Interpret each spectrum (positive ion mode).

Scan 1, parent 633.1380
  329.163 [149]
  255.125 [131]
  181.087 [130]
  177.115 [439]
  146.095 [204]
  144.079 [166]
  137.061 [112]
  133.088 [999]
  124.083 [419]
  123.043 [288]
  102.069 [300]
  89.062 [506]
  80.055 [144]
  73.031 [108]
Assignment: Unknown. RT = 5.2 min

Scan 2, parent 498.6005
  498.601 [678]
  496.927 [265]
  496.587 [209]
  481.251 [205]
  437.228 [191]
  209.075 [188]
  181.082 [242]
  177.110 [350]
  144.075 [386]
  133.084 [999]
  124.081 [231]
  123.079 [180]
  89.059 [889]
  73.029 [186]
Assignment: Fragments with one fitting formula: 144.075 C5H10N3O2+, 89.059 C4H9O2+, 73.029 C3H5O2+. RT = 4.8 min

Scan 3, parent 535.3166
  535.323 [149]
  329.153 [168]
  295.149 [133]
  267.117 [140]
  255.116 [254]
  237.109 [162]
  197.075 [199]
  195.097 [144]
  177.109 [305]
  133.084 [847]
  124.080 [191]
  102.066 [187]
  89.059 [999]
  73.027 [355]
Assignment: Fragments with one fitting formula: 89.059 C4H9O2+, 73.027 C3H5O2+. RT = 4.9 min

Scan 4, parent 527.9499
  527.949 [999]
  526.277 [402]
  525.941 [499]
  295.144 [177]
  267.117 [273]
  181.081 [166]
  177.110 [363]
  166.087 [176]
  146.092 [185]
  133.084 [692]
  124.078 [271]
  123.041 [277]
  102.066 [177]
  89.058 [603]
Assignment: Fragments with one fitting formula: 89.058 C4H9O2+. RT = 4.8 min

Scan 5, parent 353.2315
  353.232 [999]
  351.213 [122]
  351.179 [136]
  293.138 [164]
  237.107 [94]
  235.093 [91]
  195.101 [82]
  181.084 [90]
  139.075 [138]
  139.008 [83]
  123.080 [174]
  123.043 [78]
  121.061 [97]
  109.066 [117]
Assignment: Ion formula probably C20H33O5+. RT = 5.2 min

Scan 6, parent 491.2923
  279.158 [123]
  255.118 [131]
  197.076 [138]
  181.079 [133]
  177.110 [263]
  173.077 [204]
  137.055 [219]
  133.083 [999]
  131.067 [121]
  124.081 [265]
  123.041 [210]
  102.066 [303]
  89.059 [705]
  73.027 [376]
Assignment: Fragments with one fitting formula: 89.059 C4H9O2+, 73.027 C3H5O2+. RT = 4.8 min

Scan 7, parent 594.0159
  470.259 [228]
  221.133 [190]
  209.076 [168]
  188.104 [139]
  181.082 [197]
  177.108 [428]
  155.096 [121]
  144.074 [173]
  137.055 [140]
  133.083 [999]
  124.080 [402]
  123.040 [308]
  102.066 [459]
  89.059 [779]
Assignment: Fragments with one fitting formula: 89.059 C4H9O2+. RT = 5.0 min

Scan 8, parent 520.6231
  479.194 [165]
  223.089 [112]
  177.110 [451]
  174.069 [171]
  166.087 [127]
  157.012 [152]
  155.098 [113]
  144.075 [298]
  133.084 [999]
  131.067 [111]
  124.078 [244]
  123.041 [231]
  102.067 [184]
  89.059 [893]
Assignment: Fragments with one fitting formula: 89.059 C4H9O2+. RT = 4.8 min

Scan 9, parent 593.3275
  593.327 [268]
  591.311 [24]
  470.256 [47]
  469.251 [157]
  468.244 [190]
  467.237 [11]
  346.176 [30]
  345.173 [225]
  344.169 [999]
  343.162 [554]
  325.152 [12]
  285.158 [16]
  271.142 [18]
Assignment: Ion C33H45N4O6+, likely [M+H]+ of C33H44N4O6; structure open. Likely class: Tetrapyrroles and derivatives. Confidence 0.74. RT = 4.6 min.
Ranked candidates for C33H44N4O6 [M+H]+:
  CCC1=C(C)C(Cc2[nH]c(C=C3N=C(CC4NC(=O)C(C)C4CC)C(C)=C3CCC(=O)O)c(CCC(=O)O)c2C)NC1=O (in silico), p=0.16
  none of these, p=0.84
Fragment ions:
  469.251 C30H33N2O3+
  593.327 C33H45N4O6+ precursor

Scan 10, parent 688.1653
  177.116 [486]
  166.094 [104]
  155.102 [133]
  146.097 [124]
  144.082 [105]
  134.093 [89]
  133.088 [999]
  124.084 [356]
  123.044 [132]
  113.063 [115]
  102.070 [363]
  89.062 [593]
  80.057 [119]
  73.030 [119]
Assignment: Fragments with one fitting formula: 146.097 C10H12N+. RT = 5.3 min

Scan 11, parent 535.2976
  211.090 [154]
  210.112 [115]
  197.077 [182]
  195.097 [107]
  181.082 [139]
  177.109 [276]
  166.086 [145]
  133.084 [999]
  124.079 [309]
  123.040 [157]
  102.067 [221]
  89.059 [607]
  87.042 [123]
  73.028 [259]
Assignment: Fragments with one fitting formula: 89.059 C4H9O2+, 87.042 C4H7O2+, 73.028 C3H5O2+. RT = 4.9 min

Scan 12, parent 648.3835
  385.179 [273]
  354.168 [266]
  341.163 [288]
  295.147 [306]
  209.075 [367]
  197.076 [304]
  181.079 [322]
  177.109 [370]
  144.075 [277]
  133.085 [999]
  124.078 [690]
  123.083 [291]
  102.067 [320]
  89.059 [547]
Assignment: Fragments with one fitting formula: 144.075 C5H10N3O2+, 89.059 C4H9O2+. RT = 4.7 min

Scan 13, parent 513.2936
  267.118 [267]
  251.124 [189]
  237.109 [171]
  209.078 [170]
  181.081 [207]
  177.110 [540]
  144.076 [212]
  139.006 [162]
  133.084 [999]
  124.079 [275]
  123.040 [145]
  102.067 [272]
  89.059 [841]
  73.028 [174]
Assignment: Fragments with one fitting formula: 89.059 C4H9O2+, 73.028 C3H5O2+. RT = 4.8 min

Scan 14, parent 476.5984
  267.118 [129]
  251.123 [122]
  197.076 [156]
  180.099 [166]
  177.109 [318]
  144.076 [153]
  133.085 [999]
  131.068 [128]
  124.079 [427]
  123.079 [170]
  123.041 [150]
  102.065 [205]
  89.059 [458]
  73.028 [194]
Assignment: Fragments with one fitting formula: 89.059 C4H9O2+, 73.028 C3H5O2+. RT = 4.7 min

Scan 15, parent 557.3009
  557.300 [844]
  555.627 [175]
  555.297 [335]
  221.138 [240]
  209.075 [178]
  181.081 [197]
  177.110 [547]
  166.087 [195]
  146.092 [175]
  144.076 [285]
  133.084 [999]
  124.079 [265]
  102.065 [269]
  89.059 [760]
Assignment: Fragments with one fitting formula: 102.065 C3H8N3O+, 89.059 C4H9O2+. RT = 4.9 min

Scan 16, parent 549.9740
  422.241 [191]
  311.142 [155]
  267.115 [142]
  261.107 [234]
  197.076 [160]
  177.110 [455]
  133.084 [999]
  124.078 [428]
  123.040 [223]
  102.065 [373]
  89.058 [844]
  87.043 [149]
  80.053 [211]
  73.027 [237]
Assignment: Fragments with one fitting formula: 89.058 C4H9O2+, 87.043 C4H7O2+, 73.027 C3H5O2+. RT = 4.9 min

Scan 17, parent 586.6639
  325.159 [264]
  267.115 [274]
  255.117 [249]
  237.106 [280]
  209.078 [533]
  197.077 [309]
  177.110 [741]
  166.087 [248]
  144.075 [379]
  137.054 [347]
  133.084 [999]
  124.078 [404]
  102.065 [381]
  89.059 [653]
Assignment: Fragments with one fitting formula: 102.065 C3H8N3O+, 89.059 C4H9O2+. RT = 4.9 min

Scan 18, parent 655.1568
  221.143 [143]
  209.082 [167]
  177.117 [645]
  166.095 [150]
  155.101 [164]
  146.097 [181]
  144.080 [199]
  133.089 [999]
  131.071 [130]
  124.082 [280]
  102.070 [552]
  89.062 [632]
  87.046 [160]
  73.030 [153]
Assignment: Fragments with one fitting formula: 146.097 C10H12N+, 73.030 C3H5O2+. RT = 5.2 min

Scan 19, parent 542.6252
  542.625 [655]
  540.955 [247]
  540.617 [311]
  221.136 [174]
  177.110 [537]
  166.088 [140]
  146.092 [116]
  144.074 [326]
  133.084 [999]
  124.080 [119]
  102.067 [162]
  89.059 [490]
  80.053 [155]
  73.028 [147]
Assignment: Fragments with one fitting formula: 89.059 C4H9O2+, 73.028 C3H5O2+. RT = 4.9 min

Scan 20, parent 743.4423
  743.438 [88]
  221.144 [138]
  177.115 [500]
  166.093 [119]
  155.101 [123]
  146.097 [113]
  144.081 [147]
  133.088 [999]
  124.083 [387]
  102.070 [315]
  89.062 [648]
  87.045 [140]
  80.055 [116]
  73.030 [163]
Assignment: Fragments with one fitting formula: 87.045 C4H7O2+, 73.030 C3H5O2+. RT = 5.3 min

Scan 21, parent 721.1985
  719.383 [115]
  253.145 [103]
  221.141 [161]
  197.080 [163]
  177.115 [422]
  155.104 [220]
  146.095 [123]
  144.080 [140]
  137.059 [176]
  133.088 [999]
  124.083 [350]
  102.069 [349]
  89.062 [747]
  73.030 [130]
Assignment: Fragments with one fitting formula: 73.030 C3H5O2+. RT = 5.3 min

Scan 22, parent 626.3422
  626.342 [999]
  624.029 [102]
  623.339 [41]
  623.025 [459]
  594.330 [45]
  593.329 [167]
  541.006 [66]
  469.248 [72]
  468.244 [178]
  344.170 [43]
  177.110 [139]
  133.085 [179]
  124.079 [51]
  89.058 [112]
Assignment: Fragments with one fitting formula: 89.058 C4H9O2+. RT = 4.6 min

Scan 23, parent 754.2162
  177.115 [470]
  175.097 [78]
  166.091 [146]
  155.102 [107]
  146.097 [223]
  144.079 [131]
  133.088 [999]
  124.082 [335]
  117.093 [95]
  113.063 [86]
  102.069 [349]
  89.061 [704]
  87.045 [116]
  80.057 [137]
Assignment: Fragments with one fitting formula: 146.097 C10H12N+, 117.093 C6H13O2+, 89.061 C4H9O2+, 87.045 C4H7O2+. RT = 5.4 min

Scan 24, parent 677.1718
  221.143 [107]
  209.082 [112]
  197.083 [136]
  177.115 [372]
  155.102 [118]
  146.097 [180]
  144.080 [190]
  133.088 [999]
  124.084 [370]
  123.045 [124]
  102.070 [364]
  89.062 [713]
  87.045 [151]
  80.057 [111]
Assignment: Fragments with one fitting formula: 87.045 C4H7O2+. RT = 5.3 min

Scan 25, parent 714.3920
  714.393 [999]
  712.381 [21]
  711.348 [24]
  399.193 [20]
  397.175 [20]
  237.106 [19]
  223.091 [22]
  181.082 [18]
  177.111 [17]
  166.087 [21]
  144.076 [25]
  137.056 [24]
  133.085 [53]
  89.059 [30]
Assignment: Fragments with one fitting formula: 89.059 C4H9O2+. RT = 4.7 min

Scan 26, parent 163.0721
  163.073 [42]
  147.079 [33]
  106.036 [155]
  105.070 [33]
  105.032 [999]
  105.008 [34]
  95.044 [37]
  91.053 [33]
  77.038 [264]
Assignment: Not annotated. RT = 5.0 min

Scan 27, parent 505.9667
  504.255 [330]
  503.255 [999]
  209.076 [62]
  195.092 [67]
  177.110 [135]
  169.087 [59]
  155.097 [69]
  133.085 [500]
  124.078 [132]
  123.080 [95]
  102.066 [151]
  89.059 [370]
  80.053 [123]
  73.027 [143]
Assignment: Fragments with one fitting formula: 89.059 C4H9O2+, 73.027 C3H5O2+. RT = 4.8 min

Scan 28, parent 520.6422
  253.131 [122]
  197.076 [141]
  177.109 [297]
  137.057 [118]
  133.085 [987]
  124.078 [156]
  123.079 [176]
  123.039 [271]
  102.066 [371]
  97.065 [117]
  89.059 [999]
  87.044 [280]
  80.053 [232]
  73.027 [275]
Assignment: Fragments with one fitting formula: 89.059 C4H9O2+, 87.044 C4H7O2+, 73.027 C3H5O2+. RT = 4.8 min

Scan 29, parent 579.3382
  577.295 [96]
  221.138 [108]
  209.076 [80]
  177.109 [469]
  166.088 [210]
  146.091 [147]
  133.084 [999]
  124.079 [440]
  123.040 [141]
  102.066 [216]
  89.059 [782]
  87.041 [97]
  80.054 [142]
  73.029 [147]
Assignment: Fragments with one fitting formula: 146.091 C5H12N3O2+, 89.059 C4H9O2+, 73.029 C3H5O2+. RT = 4.9 min

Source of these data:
Species: Homo sapiens
Acquired on: maXis
Extract: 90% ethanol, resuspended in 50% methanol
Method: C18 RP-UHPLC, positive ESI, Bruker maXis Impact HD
Material: feces (swab extract)
Data set: feeding study
Keywords: human, fecal, swab wash test
